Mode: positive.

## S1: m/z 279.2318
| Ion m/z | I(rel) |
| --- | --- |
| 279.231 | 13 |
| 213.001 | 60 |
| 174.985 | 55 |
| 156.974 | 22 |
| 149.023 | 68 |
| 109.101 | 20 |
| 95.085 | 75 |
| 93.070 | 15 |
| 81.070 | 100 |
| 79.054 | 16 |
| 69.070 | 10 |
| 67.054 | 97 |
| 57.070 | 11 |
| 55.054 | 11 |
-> A weak lead: FA 18:2;O, C18H32O3, [M+H-H2O]+. Confidence 0.52. Energy setting: 27.5.
Peaks:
279.231: C18H31O2+ (precursor)
109.101: C8H13+
95.085: C7H11+
93.070: C7H9+
81.070: C6H9+
79.054: C6H7+
69.070: C5H9+
67.054: C5H7+
57.070: C4H9+
55.054: C4H7+

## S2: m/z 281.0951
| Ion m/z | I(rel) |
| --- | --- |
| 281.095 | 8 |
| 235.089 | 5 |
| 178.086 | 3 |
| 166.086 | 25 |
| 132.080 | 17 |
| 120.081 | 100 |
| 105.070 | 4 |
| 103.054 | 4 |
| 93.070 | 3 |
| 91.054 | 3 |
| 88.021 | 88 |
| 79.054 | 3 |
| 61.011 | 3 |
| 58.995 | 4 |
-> Likely 3-phenyl-2-(1,3-thiazolidine-4-carbonylamino)propanoic acid, O=C(O)C(Cc1ccccc1)NC(=O)C1CSCN1 or a close isomer (C13H16N2O3S, [M+H]+). Class: Carboxylic acids and derivatives. Confidence 0.71. Energy setting: 27.5.
Candidates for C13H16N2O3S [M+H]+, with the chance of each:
71% 3-phenyl-2-(1,3-thiazolidine-4-carbonylamino)propanoic acid, O=C(O)C(Cc1ccccc1)NC(=O)C1CSCN1
29% none of these
Peaks:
281.095: C13H17N2O3S+ (precursor)
235.089: C12H15N2OS+ (CH2O2 lost)
166.086: C9H12NO2+
132.080: C9H10N+
120.081: C8H10N+
103.054: C8H7+
88.021: C3H6NS+

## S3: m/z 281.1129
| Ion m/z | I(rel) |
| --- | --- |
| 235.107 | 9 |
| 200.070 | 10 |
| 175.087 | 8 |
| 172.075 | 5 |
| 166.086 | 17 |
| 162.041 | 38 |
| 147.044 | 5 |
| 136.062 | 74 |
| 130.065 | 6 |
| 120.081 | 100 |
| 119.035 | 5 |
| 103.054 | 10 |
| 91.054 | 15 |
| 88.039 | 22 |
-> Tentative composition C13H17N2O5+. The call may need more than this one scan. Confidence 0.54. Energy setting: 27.5.
Candidates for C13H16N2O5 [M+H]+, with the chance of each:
9% beta-aspartyl-phenylalanine, NC(CC(=O)NC(Cc1ccccc1)C(=O)O)C(=O)O
3% Asp-Phe, NC(CC(=O)O)C(=O)NC(Cc1ccccc1)C(=O)O
88% none of these
Peaks:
235.107: C12H15N2O3+ (CH2O2 lost)
200.070: C12H10NO2+ (CH7NO3 lost)
175.087: C10H11N2O+
172.075: C11H10NO+
166.086: C9H12NO2+
147.044: C9H7O2+
130.065: C9H8N+
120.081: C8H10N+
103.054: C8H7+
91.054: C7H7+
88.039: C3H6NO2+

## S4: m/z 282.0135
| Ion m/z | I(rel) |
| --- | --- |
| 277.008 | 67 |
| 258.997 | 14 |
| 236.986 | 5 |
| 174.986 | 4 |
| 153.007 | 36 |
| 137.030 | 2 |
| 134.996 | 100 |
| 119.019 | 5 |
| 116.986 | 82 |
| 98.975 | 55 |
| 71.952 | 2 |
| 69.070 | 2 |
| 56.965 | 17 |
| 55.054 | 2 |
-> Likely calcium adduct ion: CaC6H12NO9+. Confidence 0.74. Energy setting: 27.5.

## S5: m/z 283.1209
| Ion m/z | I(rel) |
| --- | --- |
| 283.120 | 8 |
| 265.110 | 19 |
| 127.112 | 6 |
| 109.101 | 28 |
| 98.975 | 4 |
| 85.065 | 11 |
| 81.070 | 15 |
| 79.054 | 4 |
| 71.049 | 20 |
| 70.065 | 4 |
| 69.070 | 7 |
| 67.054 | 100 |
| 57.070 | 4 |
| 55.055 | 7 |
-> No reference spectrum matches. Tentative formulas, best first: C11H23O6S+ (score 0.77, explains 87%); C14H20ClN2O2+ (score 0.20, explains 87%). The first would be C11H22O6S as [M+H]+. Under C11H23O6S+: fragment formulas: 265.110 C11H21O5S+, 127.112 C8H15O+, 109.101 C8H13+, 98.975 H3O4S+, 85.065 C5H9O+, 81.070 C6H9+, 79.054 C6H7+, 71.049 C4H7O+, 69.070 C5H9+, 67.054 C5H7+, 57.070 C4H9+, 55.055 C4H7+. Precursor loses H2O to 265.110. Energy setting: 27.5.

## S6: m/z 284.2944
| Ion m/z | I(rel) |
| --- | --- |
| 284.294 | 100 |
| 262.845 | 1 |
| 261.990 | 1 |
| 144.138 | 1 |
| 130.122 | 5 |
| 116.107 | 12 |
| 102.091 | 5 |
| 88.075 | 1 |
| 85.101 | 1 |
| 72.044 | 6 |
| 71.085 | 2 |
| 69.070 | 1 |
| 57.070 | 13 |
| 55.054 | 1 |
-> [M+H]+ of C18H37NO; a weak lead is N,N-dimethylhexadecanamide, CCCCCCCCCCCCCCCC(=O)N(C)C or something close to it. Confidence 0.60. Energy setting: 27.5.
Candidates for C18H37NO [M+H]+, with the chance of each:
60% N,N-dimethylhexadecanamide, CCCCCCCCCCCCCCCC(=O)N(C)C
40% none of these
Peaks:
284.294: C18H38NO+ (precursor)
144.138: C8H18NO+
130.122: C7H16NO+
116.107: C6H14NO+
102.091: C5H12NO+
88.075: C4H10NO+
85.101: C6H13+
72.044: C3H6NO+
71.085: C5H11+
69.070: C5H9+
57.070: C4H9+
55.054: C4H7+

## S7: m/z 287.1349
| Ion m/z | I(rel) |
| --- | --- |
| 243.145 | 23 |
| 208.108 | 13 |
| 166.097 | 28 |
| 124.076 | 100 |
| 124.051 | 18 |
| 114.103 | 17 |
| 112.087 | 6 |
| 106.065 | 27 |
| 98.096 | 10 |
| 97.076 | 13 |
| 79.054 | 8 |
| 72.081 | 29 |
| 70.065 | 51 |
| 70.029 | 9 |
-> Tentative composition C11H19N4O5+. Confidence 0.57. Energy setting: 27.5.
Peaks:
243.145: C10H19N4O3+ (CO2 lost)
208.108: C10H14N3O2+ (CH5NO3 lost)
166.097: C8H12N3O+
124.076: C7H10NO+
124.051: C5H6N3O+
114.103: C5H12N3+
112.087: C5H10N3+
106.065: C7H8N+
98.096: C6H12N+
97.076: C5H9N2+
79.054: C6H7+
72.081: C4H10N+
70.065: C4H8N+
70.029: C3H4NO+

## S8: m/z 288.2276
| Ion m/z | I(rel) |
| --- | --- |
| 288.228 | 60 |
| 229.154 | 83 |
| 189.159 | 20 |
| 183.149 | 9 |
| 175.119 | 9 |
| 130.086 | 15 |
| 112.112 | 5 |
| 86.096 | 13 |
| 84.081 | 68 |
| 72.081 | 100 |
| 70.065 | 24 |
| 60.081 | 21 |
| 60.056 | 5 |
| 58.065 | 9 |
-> Tentative composition C14H30N3O3+. Confidence 0.58. Energy setting: 27.5.
Peaks:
288.228: C14H30N3O3+ (precursor)
229.154: C11H21N2O3+ (C3H9N lost)
189.159: C9H21N2O2+ (C5H9NO lost)
183.149: C10H19N2O+
130.086: C6H12NO2+
112.112: C7H14N+
86.096: C5H12N+
84.081: C5H10N+
72.081: C4H10N+
70.065: C4H8N+
60.081: C3H10N+
58.065: C3H8N+

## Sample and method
Organism listed for the study: Glycine max
Mass spectrometer: Q Exactive
Title: Reference metabolome of Glycine max, several tissues, redundant spectra removed
